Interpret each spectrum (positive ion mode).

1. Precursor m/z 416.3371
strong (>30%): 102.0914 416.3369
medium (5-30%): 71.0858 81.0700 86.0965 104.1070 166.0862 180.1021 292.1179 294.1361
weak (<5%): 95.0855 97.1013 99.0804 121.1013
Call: Fragments with one fitting formula: 121.1013 C9H13+, 104.1070 C5H14NO+, 102.0914 C5H12NO+, 99.0804 C6H11O+, 97.1013 C7H13+, 95.0855 C7H11+, 86.0965 C5H12N+, 81.0700 C6H9+, 71.0858 C5H11+. Commonly read as 86.0965 (leucine or isoleucine immonium), though other structures fit. RT 209 s.

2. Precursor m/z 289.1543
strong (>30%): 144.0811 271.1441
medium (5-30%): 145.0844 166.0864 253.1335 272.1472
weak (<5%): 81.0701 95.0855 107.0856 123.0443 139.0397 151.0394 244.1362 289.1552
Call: Ion C16H21N2O3+, likely [M+H]+ of C16H20N2O3; structure open. Estimated probability 0.87. RT 201 s.
Chance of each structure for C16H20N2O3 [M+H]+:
14% 6-[2-(1H-indol-3-yl)ethylamino]-6-oxohexanoic acid, O=C(O)CCCCC(=O)NCCc1c[nH]c2ccccc12 (in silico)
3% CC(CC(=O)O)CC(=O)NCCc1c[nH]c2ccccc12
83% other
Assigned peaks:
144.0811: C10H10N+ loss of C6H11NO3
166.0864: C9H12NO2+ loss of C7H9NO
253.1335: C16H17N2O+ loss of 2 H2O
271.1441: C16H19N2O2+ loss of H2O
289.1552: precursor

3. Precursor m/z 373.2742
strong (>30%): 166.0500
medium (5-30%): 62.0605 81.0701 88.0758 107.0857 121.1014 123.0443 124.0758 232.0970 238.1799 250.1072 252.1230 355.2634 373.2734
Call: Ion formula C24H37O3+; adduct and structure open. This scan alone may not settle the call. Much of the strong signal is not assigned to this ion. RT 207 s.

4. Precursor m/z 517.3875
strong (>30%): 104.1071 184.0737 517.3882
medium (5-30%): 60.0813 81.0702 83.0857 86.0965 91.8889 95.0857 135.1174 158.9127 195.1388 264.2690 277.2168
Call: Fragments with one fitting formula: 135.1174 C10H15+, 104.1071 C5H14NO+, 95.0857 C7H11+, 86.0965 C5H12N+, 83.0857 C6H11+, 81.0702 C6H9+, 60.0813 C3H10N+. Commonly read as 104.1071 (choline), though other structures fit. RT 290 s.

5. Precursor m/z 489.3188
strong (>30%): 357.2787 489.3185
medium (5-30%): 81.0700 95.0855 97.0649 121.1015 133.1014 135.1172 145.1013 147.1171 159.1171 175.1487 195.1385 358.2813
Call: Best ion formula, uncertain: C27H46NaO6+. Class: Steroids and steroid derivatives. Estimated probability 0.58. RT 270 s.
Chance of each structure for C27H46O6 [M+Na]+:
20% CC(CCC(=O)OCC(O)CO)C1CCC2C3C(O)CC4CC(O)CCC4(C)C3CCC12C (in silico)
80% other
Assigned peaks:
81.0700: C6H9+
95.0855: C7H11+
97.0649: C6H9O+
121.1015: C9H13+
133.1014: C10H13+
135.1172: C10H15+
145.1013: C11H13+
147.1171: C11H15+
159.1171: C12H15+
175.1487: C13H19+
195.1385: C12H19O2+
357.2787: C24H37O2+ loss of C3H9NaO4
489.3185: precursor

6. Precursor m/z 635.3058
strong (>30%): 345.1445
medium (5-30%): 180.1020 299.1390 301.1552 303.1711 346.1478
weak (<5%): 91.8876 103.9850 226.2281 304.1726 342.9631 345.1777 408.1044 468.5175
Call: Ion C34H43N4O8+, likely [M+H]+ of C34H42N4O8; structure open. Class: Tetrapyrroles and derivatives. Estimated probability 0.85. RT 255 s.
Assigned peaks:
180.1020: C10H14NO2+
299.1390: C17H19N2O3+
301.1552: C17H21N2O3+
303.1711: C17H23N2O3+
345.1445: C18H21N2O5+

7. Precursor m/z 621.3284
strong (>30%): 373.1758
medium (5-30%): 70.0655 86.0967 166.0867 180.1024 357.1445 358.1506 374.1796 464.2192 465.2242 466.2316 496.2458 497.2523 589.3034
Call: Best ion formula, uncertain: C34H45N4O7+. Estimated probability 0.74. RT 201 s.
Assigned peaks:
70.0655: C4H8N+
86.0967: C5H12N+
166.0867: C9H12NO2+
180.1024: C10H14NO2+
357.1445: C19H21N2O5+
373.1758: C20H25N2O5+
464.2192: C26H30N3O5+ loss of C8H15NO2
496.2458: C27H34N3O6+ loss of C7H11NO
589.3034: C33H41N4O6+ loss of CH4O

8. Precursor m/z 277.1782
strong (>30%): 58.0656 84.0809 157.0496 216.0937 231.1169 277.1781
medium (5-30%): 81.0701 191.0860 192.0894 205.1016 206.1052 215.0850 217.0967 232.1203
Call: Ion C20H22N+, likely [M+H]+ of C20H21N; structure open. What was isolated is the M+1 isotope of that ion. Estimated probability 0.89. RT 221 s.

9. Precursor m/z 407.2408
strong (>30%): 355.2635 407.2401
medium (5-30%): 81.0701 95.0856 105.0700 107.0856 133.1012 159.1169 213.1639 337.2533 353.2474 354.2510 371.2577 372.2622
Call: Fragments with one fitting formula: 159.1169 C12H15+, 133.1012 C10H13+, 107.0856 C8H11+, 105.0700 C8H9+, 95.0856 C7H11+, 81.0701 C6H9+. RT 238 s.

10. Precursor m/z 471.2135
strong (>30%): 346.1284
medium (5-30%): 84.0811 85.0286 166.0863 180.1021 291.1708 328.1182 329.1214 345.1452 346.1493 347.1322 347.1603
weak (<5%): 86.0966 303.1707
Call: Fragments with one fitting formula: 85.0286 C4H5O2+, 84.0811 C5H10N+. Candidate ion formulas, none certain: C25H31N2O7+ (score 0.09, explains 82%). RT 203 s.

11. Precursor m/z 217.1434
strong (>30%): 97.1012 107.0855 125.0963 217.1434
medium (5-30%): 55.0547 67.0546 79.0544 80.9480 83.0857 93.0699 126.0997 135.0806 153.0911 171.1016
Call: Tentatively azelaic acid monoethyl ester, CCOC(=O)CCCCCCCC(=O)O (C11H20O4, [M+H]+). Estimated probability 0.53. RT 244 s.
Chance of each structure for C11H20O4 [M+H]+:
53% azelaic acid monoethyl ester, CCOC(=O)CCCCCCCC(=O)O
3% Undecanedioic acid, O=C(O)CCCCCCCCCC(=O)O
44% other
Assigned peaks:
55.0547: C4H7+ loss of C7H14O4
67.0546: C5H7+ loss of C6H14O4
79.0544: C6H7+ loss of C5H14O4
83.0857: C6H11+ loss of C5H10O4
93.0699: C7H9+ loss of C4H12O4
97.1012: C7H13+ loss of C4H8O4
107.0855: C8H11+ loss of C3H10O4
125.0963: C8H13O+ loss of C3H8O3
135.0806: C9H11O+ loss of C2H10O3
153.0911: C9H13O2+ loss of C2H8O2
171.1016: C9H15O3+ loss of C2H6O
217.1434: precursor

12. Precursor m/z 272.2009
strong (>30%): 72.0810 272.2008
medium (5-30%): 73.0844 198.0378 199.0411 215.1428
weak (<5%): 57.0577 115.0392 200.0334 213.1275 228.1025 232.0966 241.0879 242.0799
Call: Ion C18H26NO+, likely [M+H]+ of C18H25NO; structure open. Estimated probability 0.79. RT 208 s.
Assigned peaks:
72.0810: C4H10N+
215.1428: C15H19O+ loss of C3H7N
272.2008: precursor

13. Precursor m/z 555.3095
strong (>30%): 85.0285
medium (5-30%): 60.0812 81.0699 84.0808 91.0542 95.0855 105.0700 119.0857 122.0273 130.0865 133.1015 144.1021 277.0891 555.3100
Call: Candidate ion formulas, none certain: C28H47N2O7S+ (score 0.68, explains 100%). Under C28H47N2O7S+: fragments: 277.0891 C15H17O3S+, 144.1021 C7H14NO2+, 133.1015 C10H13+, 130.0865 C6H12NO2+, 122.0273 C3H8NO2S+, 119.0857 C9H11+, 105.0700 C8H9+, 95.0855 C7H11+, 91.0542 C7H7+, 85.0285 C4H5O2+, 84.0808 C5H10N+, 81.0699 C6H9+, 60.0812 C3H10N+. RT 252 s.

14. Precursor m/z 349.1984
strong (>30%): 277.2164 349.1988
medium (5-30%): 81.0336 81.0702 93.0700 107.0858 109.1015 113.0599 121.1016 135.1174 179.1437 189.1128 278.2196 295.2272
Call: Best ion formula, uncertain: C18H30NaO5+. This spectrum alone may not be enough to confirm it. Estimated probability 0.65. RT 263 s.
Assigned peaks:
81.0336: C5H5O+
81.0702: C6H9+
93.0700: C7H9+
107.0858: C8H11+
109.1015: C8H13+
113.0599: C6H9O2+
121.1016: C9H13+
135.1174: C10H15+
179.1437: C12H19O+ loss of C6H11NaO4
189.1128: C9H17O4+ loss of C9H13NaO
349.1988: precursor

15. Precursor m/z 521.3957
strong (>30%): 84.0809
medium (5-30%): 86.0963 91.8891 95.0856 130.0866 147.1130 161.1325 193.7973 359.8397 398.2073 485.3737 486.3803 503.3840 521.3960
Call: [M+H]+ of C30H52N2O5; a weak lead is CC(CCC(=O)NCCCCC(N)C(=O)O)C1CCC2C3CCC4CC(O)CCC4(C)C3CC(O)C12C or something close to it. Class: Steroids and steroid derivatives. Estimated probability 0.68. RT 235 s.
Chance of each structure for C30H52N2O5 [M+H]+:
6% CC(CCC(=O)NCCCCC(N)C(=O)O)C1CCC2C3CCC4CC(O)CCC4(C)C3CC(O)C12C
5% CC(CCC(=O)NCCCCC(N)C(=O)O)C1CCC2C3C(O)CC4CC(O)CCC4(C)C3CCC12C (in silico)
5% Lys-DCA, CC(CCC(=O)NC(CCCCN)C(=O)O)C1CCC2C3CCC4CC(O)CCC4(C)C3CC(O)C12C
84% other
Assigned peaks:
84.0809: C5H10N+
86.0963: C5H12N+
95.0856: C7H11+
130.0866: C6H12NO2+
147.1130: C6H15N2O2+
161.1325: C12H17+
485.3737: C30H49N2O3+ loss of 2 H2O
503.3840: C30H51N2O4+ loss of H2O
521.3960: precursor

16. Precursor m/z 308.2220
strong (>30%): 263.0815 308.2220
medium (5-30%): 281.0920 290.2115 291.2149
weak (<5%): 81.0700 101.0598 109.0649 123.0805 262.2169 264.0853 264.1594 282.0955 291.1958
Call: Ion formula C18H30NO3+; adduct and structure open. RT 208 s.

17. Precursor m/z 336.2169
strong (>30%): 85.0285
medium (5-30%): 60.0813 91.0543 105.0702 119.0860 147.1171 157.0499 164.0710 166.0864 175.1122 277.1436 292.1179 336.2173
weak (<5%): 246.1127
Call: Tentatively the lipid CAR 12:4 (C19H29NO4, [M+H]+). Estimated probability 0.63. RT 211 s.
Assigned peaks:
60.0813: C3H10N+
85.0285: C4H5O2+
91.0543: C7H7+
105.0702: C8H9+
119.0860: C9H11+
147.1171: C11H15+ loss of C8H15NO4
157.0499: C7H9O4+ loss of C12H21N
164.0710: C9H10NO2+ loss of C10H20O2
166.0864: C9H12NO2+ loss of C10H18O2
175.1122: C12H15O+ loss of C7H15NO3
277.1436: C16H21O4+ loss of C3H9N
336.2173: precursor

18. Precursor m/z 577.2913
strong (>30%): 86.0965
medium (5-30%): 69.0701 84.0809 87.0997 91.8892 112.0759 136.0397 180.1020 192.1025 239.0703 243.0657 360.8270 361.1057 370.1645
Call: Fragments with one fitting formula: 112.0759 C6H10NO+, 86.0965 C5H12N+, 84.0809 C5H10N+, 69.0701 C5H9+. Commonly read as 86.0965 (leucine or isoleucine immonium), though other structures fit. Candidate ion formulas, none certain: C33H41N2O7+ (score 0.24, explains 79%). RT 244 s.

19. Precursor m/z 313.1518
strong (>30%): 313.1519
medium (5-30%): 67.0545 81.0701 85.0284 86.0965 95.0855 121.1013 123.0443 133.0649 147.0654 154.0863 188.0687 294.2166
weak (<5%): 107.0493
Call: Best ion formula, uncertain: C16H22N2NaO3+. This scan alone may not settle the call. Estimated probability 0.71. RT 210 s.
Assigned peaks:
67.0545: C5H7+
81.0701: C6H9+
85.0284: C4H5O2+
86.0965: C5H12N+
95.0855: C7H11+
107.0493: C7H7O+
121.1013: C9H13+ loss of C7H9N2NaO3
123.0443: C7H7O2+ loss of C9H15N2NaO
133.0649: C9H9O+ loss of C7H13N2NaO2
154.0863: C8H12NO2+ loss of C8H10NNaO
188.0687: C9H11NNaO2+ loss of C7H11NO
313.1519: precursor

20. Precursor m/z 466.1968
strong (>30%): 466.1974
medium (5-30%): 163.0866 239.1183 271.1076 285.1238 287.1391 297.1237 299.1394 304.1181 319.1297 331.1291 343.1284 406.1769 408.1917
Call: Ion C25H28N3O6+, likely [M+H]+ of C25H27N3O6; structure open. Estimated probability 0.79. RT 231 s.
Chance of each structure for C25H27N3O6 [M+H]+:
7% Uroerythrin, C=CC1=C(C)C(=O)N=C1C=c1[nH]c(=Cc2[nH]c(O)c(C)c2CCC(=O)O)c(CCC(=O)O)c1C
5% C=CC1=C(C)C(=O)NC1=Cc1[nH]c(C=C2NC(=O)C(C)=C2CCC(=O)O)c(CCC(=O)O)c1C
5% C=CC1=C(C)C(C=c2[nH]c(=Cc3[nH]c(O)c(C)c3CCC(=O)O)c(CCC(=O)O)c2C)=NC1=O
83% other
Assigned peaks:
163.0866: C9H11N2O+
239.1183: C15H15N2O+
271.1076: C15H15N2O3+ loss of C10H13NO3
285.1238: C16H17N2O3+ loss of C9H11NO3
287.1391: C16H19N2O3+ loss of C9H9NO3
297.1237: C17H17N2O3+ loss of C8H11NO3
299.1394: C17H19N2O3+ loss of C8H9NO3
304.1181: C16H18NO5+ loss of C9H10N2O
319.1297: C16H19N2O5+ loss of C9H9NO
331.1291: C17H19N2O5+ loss of C8H9NO
343.1284: C18H19N2O5+ loss of C7H9NO
406.1769: C23H24N3O4+ loss of C2H4O2
408.1917: C23H26N3O4+ loss of C2H2O2
466.1974: precursor

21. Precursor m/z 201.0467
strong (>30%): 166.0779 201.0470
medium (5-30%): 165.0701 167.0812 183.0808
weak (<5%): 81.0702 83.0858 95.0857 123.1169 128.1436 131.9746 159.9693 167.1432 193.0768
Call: Ion formula C13H10Cl+; adduct and structure open. This scan alone may not settle the call. Estimated probability 0.94. RT 227 s.
Chance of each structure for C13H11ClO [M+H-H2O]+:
30% 4-Chlorobenzhydrol, OC(c1ccccc1)c1ccc(Cl)cc1
13% (2-chlorophenyl)(phenyl)methanol, OC(c1ccccc1)c1ccccc1Cl
3% (3-chlorophenyl)-phenylmethanol, OC(c1ccccc1)c1cccc(Cl)c1
54% other
Assigned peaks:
165.0701: C13H9+ loss of HCl
166.0779: C13H10+•
201.0470: precursor

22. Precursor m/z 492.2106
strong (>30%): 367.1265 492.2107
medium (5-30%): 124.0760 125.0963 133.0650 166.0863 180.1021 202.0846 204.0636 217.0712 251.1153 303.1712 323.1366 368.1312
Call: Best ion formula, uncertain: C25H31N3NaO6+. Estimated probability 0.54. RT 213 s.
Assigned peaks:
124.0760: C7H10NO+
125.0963: C8H13O+
133.0650: C9H9O+
166.0863: C9H12NO2+
180.1021: C10H14NO2+
202.0846: C10H13NNaO2+
204.0636: C9H11NNaO3+
217.0712: C9H13O6+
251.1153: C14H16N2NaO+
303.1712: C17H23N2O3+ loss of C8H8NNaO3
323.1366: C17H20N2NaO3+ loss of C8H11NO3
367.1265: C18H20N2NaO5+ loss of C7H11NO
492.2107: precursor

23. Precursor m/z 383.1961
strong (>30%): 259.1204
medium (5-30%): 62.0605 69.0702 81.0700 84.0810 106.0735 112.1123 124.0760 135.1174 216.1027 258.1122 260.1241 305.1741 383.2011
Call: Ion C22H27N2O4+, likely [M+H]+ of C22H26N2O4; structure open. Estimated probability 0.73. RT 216 s.
Assigned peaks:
62.0605: C2H8NO+
69.0702: C5H9+
81.0700: C6H9+
84.0810: C5H10N+
112.1123: C7H14N+
124.0760: C7H10NO+
135.1174: C10H15+
216.1027: C13H14NO2+ loss of C9H13NO2
258.1122: C15H16NO3+ loss of C7H11NO
259.1204: C15H17NO3+•
305.1741: C18H25O4+ loss of C4H2N2
383.2011: precursor

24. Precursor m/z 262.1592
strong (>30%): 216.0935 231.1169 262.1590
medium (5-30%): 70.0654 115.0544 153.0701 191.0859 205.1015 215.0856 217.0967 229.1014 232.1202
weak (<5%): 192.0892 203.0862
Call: [M+H]+ of C19H19N; a weak lead is Norcyclobenzaprine, CNCCC=C1c2ccccc2C=Cc2ccccc21 or something close to it. Class: Dibenzocycloheptenes. Estimated probability 0.67. RT 219 s.
Chance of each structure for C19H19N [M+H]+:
48% Norcyclobenzaprine, CNCCC=C1c2ccccc2C=Cc2ccccc21
10% CNCCC=C1C=c2ccccc2=Cc2ccccc21
6% CNCC=CC12CC(c3ccccc31)c1ccccc12
36% other
Assigned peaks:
70.0654: C4H8N+ loss of C15H12
115.0544: C9H7+ loss of C10H13N
153.0701: C12H9+ loss of C7H11N
191.0859: C15H11+ loss of C4H9N
203.0862: C16H11+ loss of C3H9N
205.1015: C16H13+ loss of C3H7N
216.0935: C17H12+•
231.1169: C18H15+ loss of CH5N
262.1590: precursor

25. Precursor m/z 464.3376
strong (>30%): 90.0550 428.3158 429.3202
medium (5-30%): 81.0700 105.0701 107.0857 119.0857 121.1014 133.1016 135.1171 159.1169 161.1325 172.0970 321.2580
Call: Likely Ala-DCA, CC(NC(=O)CCC(C)C1CCC2C3CCC4CC(O)CCC4(C)C3CC(O)C12C)C(=O)O or a close isomer (C27H45NO5, [M+H]+). Class: Steroids and steroid derivatives. Estimated probability 0.84. RT 267 s.
Assigned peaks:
81.0700: C6H9+
90.0550: C3H8NO2+
105.0701: C8H9+
107.0857: C8H11+
119.0857: C9H11+
121.1014: C9H13+
133.1016: C10H13+
135.1171: C10H15+
159.1169: C12H15+
161.1325: C12H17+
172.0970: C8H14NO3+
321.2580: C24H33+ loss of C3H13NO5
428.3158: C27H42NO3+ loss of 2 H2O

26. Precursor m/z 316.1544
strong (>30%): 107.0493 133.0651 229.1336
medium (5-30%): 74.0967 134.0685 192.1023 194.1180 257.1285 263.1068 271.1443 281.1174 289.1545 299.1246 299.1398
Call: Tentatively Enterolactone, O=C1OCC(Cc2cccc(O)c2)C1Cc1cccc(O)c1 (C18H18O4, [M+NH4]+). Class: Furanoid lignans. Estimated probability 0.62. RT 229 s.
Chance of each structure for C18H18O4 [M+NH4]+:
62% Enterolactone, O=C1OCC(Cc2cccc(O)c2)C1Cc1cccc(O)c1
9% 4,5-bis[(3-hydroxyphenyl)methyl]oxolan-3-one, O=C1COC(Cc2cccc(O)c2)C1Cc1cccc(O)c1
5% 4,4-bis[(3-hydroxyphenyl)methyl]oxolan-2-one, O=C1CC(Cc2cccc(O)c2)(Cc2cccc(O)c2)CO1
24% other
Assigned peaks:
107.0493: C7H7O+
133.0651: C9H9O+ loss of C9H13NO3
192.1023: C11H14NO2+ loss of C7H8O2
194.1180: C11H16NO2+ loss of C7H6O2
263.1068: C18H15O2+ loss of 2 H2O + NH3
281.1174: C18H17O3+ loss of H2O + NH3

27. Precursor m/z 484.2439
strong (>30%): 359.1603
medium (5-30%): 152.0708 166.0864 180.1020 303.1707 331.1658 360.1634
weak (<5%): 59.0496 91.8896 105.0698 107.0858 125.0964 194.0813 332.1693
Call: Ion C26H34N3O6+, likely [M+H]+ of C26H33N3O6; structure open. Estimated probability 0.76. RT 224 s.
Assigned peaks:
59.0496: C3H7O+
107.0858: C8H11+
152.0708: C8H10NO2+
166.0864: C9H12NO2+
180.1020: C10H14NO2+
194.0813: C10H12NO3+
303.1707: C17H23N2O3+ loss of C9H11NO3
331.1658: C18H23N2O4+ loss of C8H11NO2
359.1603: C19H23N2O5+ loss of C7H11NO

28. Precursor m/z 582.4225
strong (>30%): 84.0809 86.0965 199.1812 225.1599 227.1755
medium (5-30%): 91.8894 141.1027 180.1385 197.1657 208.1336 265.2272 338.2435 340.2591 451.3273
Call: Best ion formula, uncertain: C30H56N5O6+. Class: Carboxylic acids and derivatives. Estimated probability 0.88. RT 284 s.
Assigned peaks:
84.0809: C5H10N+
86.0965: C5H12N+
141.1027: C7H13N2O+
180.1385: C11H18NO+
197.1657: C11H21N2O+
199.1812: C11H23N2O+
208.1336: C12H18NO2+
225.1599: C12H21N2O2+
227.1755: C12H23N2O2+
265.2272: C16H29N2O+
338.2435: C18H32N3O3+
340.2591: C18H34N3O3+
451.3273: C24H43N4O4+ loss of C6H13NO2

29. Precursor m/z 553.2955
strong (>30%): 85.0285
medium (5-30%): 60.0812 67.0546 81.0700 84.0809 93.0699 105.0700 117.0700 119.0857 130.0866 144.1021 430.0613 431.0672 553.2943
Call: Fragments with one fitting formula: 144.1021 C7H14NO2+, 130.0866 C6H12NO2+, 119.0857 C9H11+, 117.0700 C9H9+, 105.0700 C8H9+, 93.0699 C7H9+, 85.0285 C4H5O2+, 84.0809 C5H10N+, 81.0700 C6H9+, 67.0546 C5H7+, 60.0812 C3H10N+. Commonly read as 85.0285 (the acylcarnitine marker), though other structures fit. RT 242 s.

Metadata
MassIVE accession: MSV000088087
